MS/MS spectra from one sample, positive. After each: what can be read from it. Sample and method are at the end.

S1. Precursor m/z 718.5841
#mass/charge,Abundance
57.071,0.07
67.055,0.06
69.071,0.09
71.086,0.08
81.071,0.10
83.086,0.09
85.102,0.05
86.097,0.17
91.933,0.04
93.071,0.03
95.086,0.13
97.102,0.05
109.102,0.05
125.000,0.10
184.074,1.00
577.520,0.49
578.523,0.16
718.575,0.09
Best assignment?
By mass alone: 95.086 C7H11+, 86.097 C5H12N+, 85.102 C6H13+, 83.086 C6H11+, 81.071 C6H9+, 71.086 C5H11+, 69.071 C5H9+, 67.055 C5H7+, 57.071 C4H9+. Candidate ion formulas, none certain: C39H81N3O6P+ (score 0.08, explains 97%). Retention time: 13.0 min.

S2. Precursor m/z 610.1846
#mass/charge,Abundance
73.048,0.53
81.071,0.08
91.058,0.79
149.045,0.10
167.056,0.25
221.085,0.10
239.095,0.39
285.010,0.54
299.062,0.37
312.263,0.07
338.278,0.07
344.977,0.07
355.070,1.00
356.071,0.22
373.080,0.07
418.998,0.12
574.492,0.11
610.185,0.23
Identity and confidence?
Likely siloxane background ion. Retention time: 13.1 min.

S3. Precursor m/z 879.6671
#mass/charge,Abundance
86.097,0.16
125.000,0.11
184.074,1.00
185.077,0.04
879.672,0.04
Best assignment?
Best ion formula, uncertain: C51H93NO8P+. Retention time: 13.1 min.

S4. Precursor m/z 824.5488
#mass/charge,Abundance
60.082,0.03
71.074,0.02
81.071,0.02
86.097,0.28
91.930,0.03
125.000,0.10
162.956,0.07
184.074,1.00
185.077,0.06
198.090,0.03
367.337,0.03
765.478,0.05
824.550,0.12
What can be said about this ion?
Best ion formula, uncertain: C43H80NNaO10P+. This ion alone may not settle the call. Retention time: 13.1 min.
Fragment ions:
824.550: C43H80NNaO10P+ precursor
765.478: C40H71NaO10P+ loss of C3H9N
86.097: C5H12N+

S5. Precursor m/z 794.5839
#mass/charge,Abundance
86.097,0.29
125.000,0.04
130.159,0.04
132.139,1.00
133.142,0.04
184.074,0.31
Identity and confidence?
By mass alone: 132.139 C7H18NO+, 86.097 C5H12N+. Retention time: 13.1 min.

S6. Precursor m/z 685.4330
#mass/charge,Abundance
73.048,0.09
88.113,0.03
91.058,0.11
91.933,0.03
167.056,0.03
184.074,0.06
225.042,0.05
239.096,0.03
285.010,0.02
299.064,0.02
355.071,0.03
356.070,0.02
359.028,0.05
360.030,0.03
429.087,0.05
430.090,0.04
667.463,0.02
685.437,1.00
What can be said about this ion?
Likely siloxane background ion. Retention time: 13.1 min.

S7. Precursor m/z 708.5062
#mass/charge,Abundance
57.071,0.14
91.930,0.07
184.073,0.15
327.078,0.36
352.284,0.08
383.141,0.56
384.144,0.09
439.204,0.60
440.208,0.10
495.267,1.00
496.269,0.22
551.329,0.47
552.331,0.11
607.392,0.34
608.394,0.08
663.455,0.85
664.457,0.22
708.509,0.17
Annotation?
Losses from the precursor: C2H7N to 663.455. By mass alone: 57.071 C4H9+. Retention time: 13.1 min.

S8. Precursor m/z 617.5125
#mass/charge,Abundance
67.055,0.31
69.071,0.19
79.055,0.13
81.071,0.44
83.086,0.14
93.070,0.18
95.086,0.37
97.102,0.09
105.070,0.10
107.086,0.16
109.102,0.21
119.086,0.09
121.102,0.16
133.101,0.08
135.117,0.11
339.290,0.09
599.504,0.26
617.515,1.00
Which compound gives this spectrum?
Best ion formula, uncertain: C39H69O5+. Retention time: 13.1 min.
Fragment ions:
617.515: C39H69O5+ precursor
599.504: C39H67O4+ loss of H2O
339.290: C21H39O3+
135.117: C10H15+
133.101: C10H13+
121.102: C9H13+
119.086: C9H11+
109.102: C8H13+
107.086: C8H11+
105.070: C8H9+
97.102: C7H13+
95.086: C7H11+
93.070: C7H9+
83.086: C6H11+
81.071: C6H9+
79.055: C6H7+
69.071: C5H9+
67.055: C5H7+

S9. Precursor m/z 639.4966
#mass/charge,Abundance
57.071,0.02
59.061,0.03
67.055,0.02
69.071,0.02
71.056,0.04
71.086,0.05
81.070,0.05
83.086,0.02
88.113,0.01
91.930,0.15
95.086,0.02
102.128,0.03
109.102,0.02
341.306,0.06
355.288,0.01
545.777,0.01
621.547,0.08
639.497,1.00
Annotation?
Best ion formula, uncertain: C39H68NaO5+. This ion alone may not settle the call. Retention time: 13.2 min.

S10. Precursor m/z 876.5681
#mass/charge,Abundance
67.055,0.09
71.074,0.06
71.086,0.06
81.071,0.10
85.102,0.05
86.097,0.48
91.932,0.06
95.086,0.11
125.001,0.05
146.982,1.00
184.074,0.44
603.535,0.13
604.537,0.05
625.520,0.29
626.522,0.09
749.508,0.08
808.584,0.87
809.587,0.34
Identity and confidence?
By mass alone: 95.086 C7H11+, 86.097 C5H12N+, 81.071 C6H9+, 71.086 C5H11+, 67.055 C5H7+. Retention time: 13.2 min.

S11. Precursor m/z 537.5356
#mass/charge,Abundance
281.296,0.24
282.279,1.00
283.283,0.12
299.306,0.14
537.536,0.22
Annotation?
[M+H]+ of C34H68N2O2; a weak lead is N-[2-(hexadecanoylamino)ethyl]hexadecanamide, CCCCCCCCCCCCCCCC(=O)NCCNC(=O)CCCCCCCCCCCCCCC or something close to it. Likely class: Fatty Acyls. Retention time: 13.2 min.
Fragment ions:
537.536: C34H69N2O2+ precursor
299.306: C18H39N2O+
282.279: C18H36NO+
281.296: C18H37N2+
Structure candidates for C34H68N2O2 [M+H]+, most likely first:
68% N-[2-(hexadecanoylamino)ethyl]hexadecanamide, CCCCCCCCCCCCCCCC(=O)NCCNC(=O)CCCCCCCCCCCCCCC
32% something else

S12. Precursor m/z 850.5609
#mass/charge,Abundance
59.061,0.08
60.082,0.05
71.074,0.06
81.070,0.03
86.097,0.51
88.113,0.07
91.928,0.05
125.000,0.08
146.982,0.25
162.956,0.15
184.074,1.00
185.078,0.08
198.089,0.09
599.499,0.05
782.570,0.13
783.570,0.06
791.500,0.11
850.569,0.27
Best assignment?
By mass alone: 88.113 C5H14N+, 86.097 C5H12N+, 60.082 C3H10N+, 59.061 C2H7N2+. Retention time: 13.2 min.

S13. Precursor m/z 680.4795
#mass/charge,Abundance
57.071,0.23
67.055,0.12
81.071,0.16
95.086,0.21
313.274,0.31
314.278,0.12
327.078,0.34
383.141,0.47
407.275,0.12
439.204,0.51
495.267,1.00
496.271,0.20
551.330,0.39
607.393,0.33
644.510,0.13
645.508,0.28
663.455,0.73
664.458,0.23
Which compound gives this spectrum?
Likely Tris(2,4-di-tert-butylphenyl)phosphate, CC(C)(C)c1ccc(OP(=O)(Oc2ccc(C(C)(C)C)cc2C(C)(C)C)Oc2ccc(C(C)(C)C)cc2C(C)(C)C)c(C(C)(C)C)c1 (C42H63O4P, [M+NH4]+). Likely class: Organic phosphoric acids and derivatives. Retention time: 13.2 min.
Fragment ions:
663.455: C42H64O4P+ loss of NH3
607.393: C38H56O4P+ loss of C4H11N
551.330: C34H48O4P+
495.267: C30H40O4P+
439.204: C26H32O4P+
407.275: C24H40O3P+
383.141: C22H24O4P+
327.078: C18H16O4P+
95.086: C7H11+
81.071: C6H9+
67.055: C5H7+
57.071: C4H9+ from *C(C)(C)C
Structure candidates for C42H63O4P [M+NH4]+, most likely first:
81% Tris(2,4-di-tert-butylphenyl)phosphate, CC(C)(C)c1ccc(OP(=O)(Oc2ccc(C(C)(C)C)cc2C(C)(C)C)Oc2ccc(C(C)(C)C)cc2C(C)(C)C)c(C(C)(C)C)c1
19% something else

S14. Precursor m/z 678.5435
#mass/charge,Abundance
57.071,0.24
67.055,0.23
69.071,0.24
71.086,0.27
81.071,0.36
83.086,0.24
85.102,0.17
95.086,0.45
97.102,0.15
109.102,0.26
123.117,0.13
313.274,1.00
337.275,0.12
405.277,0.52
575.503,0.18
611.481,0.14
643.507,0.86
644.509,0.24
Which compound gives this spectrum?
Losses from the precursor: H2O + NH3 to 643.507. By mass alone: 123.117 C9H15+, 109.102 C8H13+, 97.102 C7H13+, 95.086 C7H11+, 85.102 C6H13+, 83.086 C6H11+, 81.071 C6H9+, 71.086 C5H11+, 69.071 C5H9+, 67.055 C5H7+, 57.071 C4H9+. Candidate ion formulas, none certain: C37H77NO7P+ (score 0.46, explains 100%). Retention time: 13.3 min.

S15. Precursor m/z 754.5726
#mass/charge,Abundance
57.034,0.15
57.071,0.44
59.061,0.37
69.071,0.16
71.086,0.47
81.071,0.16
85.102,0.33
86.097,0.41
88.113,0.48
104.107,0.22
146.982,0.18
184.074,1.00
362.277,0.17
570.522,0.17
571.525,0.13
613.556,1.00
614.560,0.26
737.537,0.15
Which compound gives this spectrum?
Best ion formula, uncertain: C43H81NO7P+. Likely class: Glycerophospholipids. Retention time: 13.3 min.
Fragment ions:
613.556: C41H73O3+
104.107: C5H14NO+
88.113: C5H14N+
86.097: C5H12N+
85.102: C6H13+
81.071: C6H9+
71.086: C5H11+
69.071: C5H9+
57.071: C4H9+
57.034: C3H5O+

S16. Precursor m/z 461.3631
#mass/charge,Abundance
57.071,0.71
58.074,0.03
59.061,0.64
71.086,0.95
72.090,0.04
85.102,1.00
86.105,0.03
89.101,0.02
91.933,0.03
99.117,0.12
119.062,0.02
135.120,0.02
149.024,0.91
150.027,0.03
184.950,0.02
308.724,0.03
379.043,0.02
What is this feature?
[M+H]+ of C29H48O4; a weak lead is CC(C)CCCCCCCCOC(=O)c1ccccc1C(=O)OCCCCCCCC(C)C or something close to it. Likely class: Benzene and substituted derivatives. Retention time: 13.3 min.
Fragment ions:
149.024: C8H5O3+
99.117: C7H15+
85.102: C6H13+
71.086: C5H11+
57.071: C4H9+
Structure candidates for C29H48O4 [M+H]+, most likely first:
10% CC(C)CCCCCCCCOC(=O)c1ccccc1C(=O)OCCCCCCCC(C)C
8% 1-O-decyl 2-O-undecyl benzene-1,2-dicarboxylate, CCCCCCCCCCCOC(=O)c1ccccc1C(=O)OCCCCCCCCCC
5% CC(C)CCCCCCCCCCOC(=O)c1ccccc1C(=O)OCCCCCC(C)C
4% 1-O-decyl 2-O-(9-methyldecyl) benzene-1,2-dicarboxylate, CCCCCCCCCCOC(=O)c1ccccc1C(=O)OCCCCCCCCC(C)C
3% 2-O-(8-methylnonyl) 1-O-undecyl benzene-1,2-dicarboxylate, CCCCCCCCCCCOC(=O)c1ccccc1C(=O)OCCCCCCCC(C)C
70% something else

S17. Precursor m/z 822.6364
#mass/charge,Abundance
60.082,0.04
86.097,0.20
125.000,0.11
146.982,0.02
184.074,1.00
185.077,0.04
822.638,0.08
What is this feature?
Probably PC O-40:5, C48H88NO7P, as [M+H]+. Retention time: 13.3 min.
Fragment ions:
822.638: C48H89NO7P+ precursor
125.000: C2H6O4P+
86.097: C5H12N+

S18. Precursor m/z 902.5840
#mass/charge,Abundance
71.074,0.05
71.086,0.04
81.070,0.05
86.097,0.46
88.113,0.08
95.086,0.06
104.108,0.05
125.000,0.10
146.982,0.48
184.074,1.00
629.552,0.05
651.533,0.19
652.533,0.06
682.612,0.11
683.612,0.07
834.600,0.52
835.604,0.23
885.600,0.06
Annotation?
Best ion formula, uncertain: C49H86NNaO10P+. This ion alone may not settle the call. Retention time: 13.4 min.
Fragment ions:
146.982: C2H5NaO4P+
104.108: C5H14NO+
95.086: C7H11+
88.113: C5H14N+
86.097: C5H12N+
81.070: C6H9+

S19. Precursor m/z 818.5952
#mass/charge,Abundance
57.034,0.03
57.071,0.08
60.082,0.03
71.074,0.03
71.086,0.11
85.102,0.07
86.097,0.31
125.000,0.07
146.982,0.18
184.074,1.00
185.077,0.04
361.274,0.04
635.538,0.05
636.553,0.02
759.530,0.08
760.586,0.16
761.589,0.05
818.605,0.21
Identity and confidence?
Tentatively the lipid PC 36:2;O2 (C44H84NO10P, [M+H]+). Retention time: 13.4 min.
Fragment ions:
760.586: C42H83NO8P+ loss of C2H2O2
361.274: C23H37O3+
125.000: C2H6O4P+
86.097: C5H12N+
85.102: C6H13+
71.086: C5H11+
57.071: C4H9+

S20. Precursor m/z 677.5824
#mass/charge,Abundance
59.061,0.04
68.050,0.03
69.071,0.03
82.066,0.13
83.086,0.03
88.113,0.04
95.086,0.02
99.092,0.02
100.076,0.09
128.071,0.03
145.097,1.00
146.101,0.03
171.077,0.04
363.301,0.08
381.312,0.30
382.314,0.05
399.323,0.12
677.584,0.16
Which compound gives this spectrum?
Best ion formula, uncertain: C41H77N2O5+. This ion alone may not settle the call. Retention time: 13.4 min.
Fragment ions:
677.584: C41H77N2O5+ precursor
399.323: C22H43N2O4+
381.312: C22H41N2O3+
363.301: C22H39N2O2+
145.097: C6H13N2O2+
100.076: C5H10NO+
82.066: C5H8N+

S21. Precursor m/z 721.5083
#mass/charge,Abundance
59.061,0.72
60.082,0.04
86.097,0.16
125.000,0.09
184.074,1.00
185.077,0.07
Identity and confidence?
Best ion formula, uncertain: C44H70N2O4P+. This ion alone may not settle the call. Retention time: 13.4 min.
Fragment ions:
125.000: C2H6O4P+
86.097: C5H12N+
59.061: C2H7N2+

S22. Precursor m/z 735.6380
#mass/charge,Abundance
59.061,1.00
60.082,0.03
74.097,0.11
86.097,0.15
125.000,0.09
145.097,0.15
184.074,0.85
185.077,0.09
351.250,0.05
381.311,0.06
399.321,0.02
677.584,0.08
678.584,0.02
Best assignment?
By mass alone: 145.097 C6H13N2O2+, 86.097 C5H12N+, 74.097 C4H12N+, 59.061 C2H7N2+. Candidate ion formulas, none certain: C41H88N2O6P+ (score 0.11, explains 98%). Retention time: 13.4 min.

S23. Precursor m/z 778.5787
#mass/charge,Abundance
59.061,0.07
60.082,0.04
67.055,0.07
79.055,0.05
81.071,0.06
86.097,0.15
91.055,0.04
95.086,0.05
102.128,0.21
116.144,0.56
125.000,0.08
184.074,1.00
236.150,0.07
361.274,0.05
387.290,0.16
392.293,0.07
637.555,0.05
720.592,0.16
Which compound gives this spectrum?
Best ion formula, uncertain: C45H81NO7P+. This scan alone may not settle the call. Retention time: 13.4 min.
Fragment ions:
392.293: C20H43NO4P+
387.290: C25H39O3+
361.274: C23H37O3+
125.000: C2H6O4P+
116.144: C7H18N+
102.128: C6H16N+
95.086: C7H11+
91.055: C7H7+
86.097: C5H12N+
81.071: C6H9+
79.055: C6H7+
67.055: C5H7+
60.082: C3H10N+

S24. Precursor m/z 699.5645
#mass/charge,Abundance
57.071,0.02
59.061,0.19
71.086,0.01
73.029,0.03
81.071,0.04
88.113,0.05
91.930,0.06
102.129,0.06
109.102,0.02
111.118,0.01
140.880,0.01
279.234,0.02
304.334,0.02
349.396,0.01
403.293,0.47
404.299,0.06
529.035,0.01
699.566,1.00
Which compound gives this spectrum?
[M+Na]+ of C41H76N2O5; a weak lead is CCCCCCCC=CC(CCCCCCC(=O)NC(CCCN)C(=O)O)OC(=O)CCCCCCCC=CCCCCCCCCC or something close to it. Likely class: Fatty Acyls. Retention time: 13.4 min.
Fragment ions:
699.566: C41H76N2NaO5+ precursor
403.293: C22H40N2NaO3+
279.234: C18H31O2+
109.102: C8H13+
102.129: C6H16N+
88.113: C5H14N+
81.071: C6H9+
73.029: C3H5O2+
59.061: C2H7N2+
57.071: C4H9+
Structure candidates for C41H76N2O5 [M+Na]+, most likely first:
33% CCCCCCCC=CC(CCCCCCC(=O)NC(CCCN)C(=O)O)OC(=O)CCCCCCCC=CCCCCCCCCC
67% something else

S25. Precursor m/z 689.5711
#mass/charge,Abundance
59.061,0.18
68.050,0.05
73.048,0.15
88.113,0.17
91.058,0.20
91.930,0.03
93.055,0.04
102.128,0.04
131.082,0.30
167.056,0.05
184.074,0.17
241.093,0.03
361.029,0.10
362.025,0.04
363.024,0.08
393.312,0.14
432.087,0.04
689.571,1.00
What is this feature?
By mass alone: 102.128 C6H16N+, 93.055 C3H9O3+, 88.113 C5H14N+, 68.050 C4H6N+, 59.061 C2H7N2+. Retention time: 13.4 min.

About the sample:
Sample origin: Homo sapiens
Mass spectrometer: Q-Exactive
Preparation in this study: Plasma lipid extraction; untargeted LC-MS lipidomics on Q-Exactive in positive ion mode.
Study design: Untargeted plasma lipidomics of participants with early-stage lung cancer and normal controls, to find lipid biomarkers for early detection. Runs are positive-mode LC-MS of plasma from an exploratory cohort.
Method: positive mode LC-MS, Q-Exactive
Clinical group: normal control
Material: plasma
Title: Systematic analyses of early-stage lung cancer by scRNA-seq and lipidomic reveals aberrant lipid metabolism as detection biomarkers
